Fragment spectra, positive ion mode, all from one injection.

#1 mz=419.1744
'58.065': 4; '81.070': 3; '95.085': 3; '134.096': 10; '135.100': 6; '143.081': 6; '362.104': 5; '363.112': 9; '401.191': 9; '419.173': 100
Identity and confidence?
Losses from the precursor: C4H8 to 363.112. Small ions: 143.081 C6H11N2O2+, 134.096 C9H12N+, 95.085 C7H11+, 81.070 C6H9+, 58.065 C3H8N+. RT 4.9 min.

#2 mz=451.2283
'74.096': 4; '139.036': 10 = C5H8NaO3+; '273.075': 5; '317.171': 34 = C17H26NaO4+; '391.091': 5; '394.070': 8; '395.072': 8; '415.208': 11; '433.219': 19 = C22H34NaO7+ (H2O lost); '451.230': 100 = C22H36NaO8+ precursor
What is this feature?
C22H36NaO8+; most likely C22H36O8 as [M+Na]+. No structure assigned. RT 4.9 min.

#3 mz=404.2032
'81.070': 5 = C6H9+; '95.085': 5 = C7H11+; '107.085': 4 = C8H11+; '121.101': 3 = C9H13+; '367.187': 7; '368.188': 3; '385.197': 15; '386.197': 7; '387.218': 4; '404.204': 100 = C20H31NNaO6+ precursor
What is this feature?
Tentative composition C20H31NNaO6+. A better scan would help confirm this. RT 4.9 min.

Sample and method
Source: Alternaria
Acquired on: Q Exactive
This injection: extract: ethyl acetate; method: C18 reverse phase, positive ESI, Q Exactive; time: 3 weeks; material: fungal culture extract
Study: Chemical and Genetic Fungal Diversity
Keywords: LCMS, ALTERNARIA
